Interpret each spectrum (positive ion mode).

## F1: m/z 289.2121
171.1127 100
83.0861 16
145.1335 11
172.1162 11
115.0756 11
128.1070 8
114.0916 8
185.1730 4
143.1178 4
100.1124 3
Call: Fragments: 171.1127 C8H15N2O2+, 83.0861 C6H11+. Likely formula C14H28N2O4 ([M+H]+, ion C14H29N2O4+). Retention time: 174 s.

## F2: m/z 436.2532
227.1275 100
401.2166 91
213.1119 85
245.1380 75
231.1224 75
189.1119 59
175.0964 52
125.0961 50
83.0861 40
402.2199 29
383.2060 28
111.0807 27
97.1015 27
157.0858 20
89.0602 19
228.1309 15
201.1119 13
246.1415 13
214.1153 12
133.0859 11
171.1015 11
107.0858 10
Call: Fragments: 401.2166 C20H33O8+, 245.1380 C12H21O5+, 227.1275 C12H19O4+, 213.1119 C11H17O4+. Ion formula probably C20H38NO9+. Retention time: 227 s.

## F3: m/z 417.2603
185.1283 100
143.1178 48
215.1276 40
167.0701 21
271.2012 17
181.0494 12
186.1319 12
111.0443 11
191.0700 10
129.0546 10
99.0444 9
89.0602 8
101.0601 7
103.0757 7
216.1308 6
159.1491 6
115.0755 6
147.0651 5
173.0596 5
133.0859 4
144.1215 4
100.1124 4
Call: Tentative formulas, best first: C20H37N2O7+ 0.53. Small ions: 143.1178 C7H15N2O+, 129.0546 C6H9O3+, 111.0443 C6H7O2+. Retention time: 215 s.

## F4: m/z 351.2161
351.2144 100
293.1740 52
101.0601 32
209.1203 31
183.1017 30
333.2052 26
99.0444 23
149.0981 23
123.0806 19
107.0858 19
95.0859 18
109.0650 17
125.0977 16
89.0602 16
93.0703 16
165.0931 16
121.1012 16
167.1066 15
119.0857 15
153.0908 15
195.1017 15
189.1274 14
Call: Small ions: 123.0806 C8H11O+, 101.0601 C5H9O2+, 99.0444 C5H7O2+. Retention time: 213 s.

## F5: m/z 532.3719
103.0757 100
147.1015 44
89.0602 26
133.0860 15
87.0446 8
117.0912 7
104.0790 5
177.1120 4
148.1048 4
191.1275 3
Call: Small ions: 147.1015 C7H15O3+, 103.0757 C5H11O2+, 89.0602 C4H9O2+. Possible markers: 89.0602 (polyethylene glycol unit). Retention time: 186 s.

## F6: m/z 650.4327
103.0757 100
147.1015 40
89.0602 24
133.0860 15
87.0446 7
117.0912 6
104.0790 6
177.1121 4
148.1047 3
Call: Likely formula C29H60O14 ([M+NH4]+, ion C29H64NO14+). Likely class: Organooxygen compounds. Retention time: 185 s.
Candidates for C29H60O14 [M+NH4]+, with the chance of each: CCOCCOCCOCCOCCOCCOCCOCCOCCOCCOCCOCCOCCOCCOC (0.23) | other (0.77)

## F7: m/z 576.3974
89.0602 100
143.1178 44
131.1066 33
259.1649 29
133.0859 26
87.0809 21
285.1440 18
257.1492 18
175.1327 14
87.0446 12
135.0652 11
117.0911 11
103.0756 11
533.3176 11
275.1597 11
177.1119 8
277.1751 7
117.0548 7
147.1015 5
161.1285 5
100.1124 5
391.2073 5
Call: Small ions: 143.1178 C7H15N2O+, 131.1066 C7H15O2+, 89.0602 C4H9O2+. Possible markers: 89.0602 (polyethylene glycol unit). Retention time: 197 s.

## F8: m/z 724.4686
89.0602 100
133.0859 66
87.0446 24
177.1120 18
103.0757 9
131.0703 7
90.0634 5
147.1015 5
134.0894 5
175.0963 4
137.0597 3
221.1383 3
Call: Ion formula probably C32H70NO16+. Retention time: 177 s.
Candidates for C32H66O16 [M+NH4]+, with the chance of each: OCCOCCOCCOCCOCCOCCOCCOCCCCOCCOCCOCCOCCOCCOCCOCCO (in silico) (0.11) | CCOCCOCCOCCOCCOCCOCCOCCOCCOCCOCCOCCOCCOCCOCCOCCO (0.04) | other (0.85)

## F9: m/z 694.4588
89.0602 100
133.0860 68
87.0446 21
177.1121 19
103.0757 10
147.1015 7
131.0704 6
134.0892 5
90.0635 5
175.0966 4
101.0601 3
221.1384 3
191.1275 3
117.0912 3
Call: Likely formula C31H64O15 ([M+NH4]+, ion C31H68NO15+). Retention time: 183 s.

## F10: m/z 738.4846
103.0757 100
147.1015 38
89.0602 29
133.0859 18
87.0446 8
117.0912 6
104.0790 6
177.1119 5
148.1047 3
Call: Likely formula C33H68O16 ([M+NH4]+, ion C33H72NO16+). Likely class: Organooxygen compounds. A better scan would help confirm this. Retention time: 191 s.
Candidates for C33H68O16 [M+NH4]+, with the chance of each: CCCOCCOCCOCCOCCOCCOCCOCCOCCOCCOCCOCCOCCOCCOCCOCCO (0.14) | other (0.86)

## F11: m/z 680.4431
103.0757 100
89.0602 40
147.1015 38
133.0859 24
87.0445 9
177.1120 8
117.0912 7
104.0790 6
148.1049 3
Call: Tentatively COCCOCCOCCOCCOCCOCCOCCOCCOCCOCCOCCOCCOCCOCCOC (C30H62O15, [M+NH4]+). Retention time: 178 s.
Candidates for C30H62O15 [M+NH4]+, with the chance of each: COCCOCCOCCOCCOCCOCCOCCOCCOCCOCCOCCOCCOCCOCCOC (0.60) | other (0.40)

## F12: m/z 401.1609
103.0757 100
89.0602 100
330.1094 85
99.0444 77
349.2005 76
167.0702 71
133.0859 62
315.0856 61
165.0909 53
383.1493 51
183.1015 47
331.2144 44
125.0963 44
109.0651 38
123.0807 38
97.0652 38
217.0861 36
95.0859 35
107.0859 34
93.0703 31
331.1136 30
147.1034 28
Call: Small ions: 103.0757 C5H11O2+, 99.0444 C5H7O2+, 89.0602 C4H9O2+. Possible markers: 89.0602 (polyethylene glycol unit). Retention time: 202 s.

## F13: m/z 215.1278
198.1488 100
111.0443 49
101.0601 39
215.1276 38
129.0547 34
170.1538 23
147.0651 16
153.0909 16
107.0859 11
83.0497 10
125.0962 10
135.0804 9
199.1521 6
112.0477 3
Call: Likely formula C11H18O4 ([M+H]+, ion C11H19O4+). Retention time: 172 s.

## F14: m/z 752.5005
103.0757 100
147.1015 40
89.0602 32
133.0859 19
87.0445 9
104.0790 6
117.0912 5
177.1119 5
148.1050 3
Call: Likely formula C34H70O16 ([M+NH4]+, ion C34H74NO16+). Retention time: 200 s.
Candidates for C34H70O16 [M+NH4]+, with the chance of each: CCCOCCOCCOCCOCCOCCOCCOCCOCCOCCOCCOCCOCCOCCOCCOCCOC (0.27) | COCCOCCOCCOCCOCCOCCOCCOCCOCCOCCOCCOCCOCCOCCOCCOC(C)C (in silico) (0.05) | other (0.68)

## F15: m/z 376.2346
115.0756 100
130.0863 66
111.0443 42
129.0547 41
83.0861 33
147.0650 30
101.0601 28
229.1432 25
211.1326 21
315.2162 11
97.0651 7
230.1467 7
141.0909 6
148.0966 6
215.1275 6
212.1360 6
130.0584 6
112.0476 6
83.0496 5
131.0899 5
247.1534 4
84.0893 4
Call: Small ions: 130.0863 C6H12NO2+, 115.0756 C6H11O2+, 111.0443 C6H7O2+. Retention time: 235 s.

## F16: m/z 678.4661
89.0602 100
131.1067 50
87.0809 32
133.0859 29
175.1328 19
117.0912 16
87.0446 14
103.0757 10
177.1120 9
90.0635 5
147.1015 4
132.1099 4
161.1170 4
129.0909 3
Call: Ion formula probably C31H68NO14+. Retention time: 214 s.

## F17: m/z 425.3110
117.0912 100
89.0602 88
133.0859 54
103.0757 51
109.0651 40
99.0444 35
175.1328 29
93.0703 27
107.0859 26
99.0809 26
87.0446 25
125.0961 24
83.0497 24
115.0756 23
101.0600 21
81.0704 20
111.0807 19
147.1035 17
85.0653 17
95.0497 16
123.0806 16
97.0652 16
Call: Likely formula C21H44O8 ([M+H]+, ion C21H45O8+). A better scan would help confirm this. Retention time: 221 s.

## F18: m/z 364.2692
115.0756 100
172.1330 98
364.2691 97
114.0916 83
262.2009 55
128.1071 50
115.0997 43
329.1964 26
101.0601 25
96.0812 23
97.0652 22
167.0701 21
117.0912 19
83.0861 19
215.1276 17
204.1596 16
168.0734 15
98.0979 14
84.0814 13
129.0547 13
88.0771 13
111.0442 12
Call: Ion formula probably C18H38NO6+. Retention time: 228 s.

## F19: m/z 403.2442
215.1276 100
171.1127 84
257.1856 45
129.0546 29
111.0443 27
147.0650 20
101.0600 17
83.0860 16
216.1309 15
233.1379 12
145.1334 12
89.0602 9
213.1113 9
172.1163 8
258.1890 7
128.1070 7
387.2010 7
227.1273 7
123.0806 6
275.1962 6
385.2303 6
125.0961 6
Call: Tentative formulas, best first: C19H35N2O7+ 0.39. Small ions: 171.1127 C8H15N2O2+, 129.0546 C6H9O3+, 111.0443 C6H7O2+. Retention time: 213 s.

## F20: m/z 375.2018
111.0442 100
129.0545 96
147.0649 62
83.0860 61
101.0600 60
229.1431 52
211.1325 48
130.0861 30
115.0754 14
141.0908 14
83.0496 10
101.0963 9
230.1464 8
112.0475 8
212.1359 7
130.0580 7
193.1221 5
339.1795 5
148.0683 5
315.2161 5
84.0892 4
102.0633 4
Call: Likely formula C18H30O8 ([M+H]+, ion C18H31O8+). Retention time: 235 s.
Candidates for C18H30O8 [M+H]+, with the chance of each: 6-[6-(5-carboxypentanoyloxy)hexoxy]-6-oxohexanoic acid, O=C(O)CCCCC(=O)OCCCCCCOC(=O)CCCCC(=O)O (0.10) | other (0.90)

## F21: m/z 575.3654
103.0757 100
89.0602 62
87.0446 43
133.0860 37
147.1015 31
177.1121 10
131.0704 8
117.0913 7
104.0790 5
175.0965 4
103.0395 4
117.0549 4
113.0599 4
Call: Ion formula probably C26H55O13+. Retention time: 172 s.

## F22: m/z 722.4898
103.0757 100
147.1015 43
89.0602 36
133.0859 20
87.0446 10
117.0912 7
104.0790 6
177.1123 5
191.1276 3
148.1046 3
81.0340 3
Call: Small ions: 147.1015 C7H15O3+, 103.0757 C5H11O2+, 89.0602 C4H9O2+. Possible markers: 89.0602 (polyethylene glycol unit). Retention time: 210 s.

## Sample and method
Listed for the study as a whole: Homo sapiens, environmental samples
MS platform: Orbitrap (Q-Exactive)
Study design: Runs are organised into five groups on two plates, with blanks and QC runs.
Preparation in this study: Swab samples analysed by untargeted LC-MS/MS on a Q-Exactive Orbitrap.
Sample metadata: material: swab
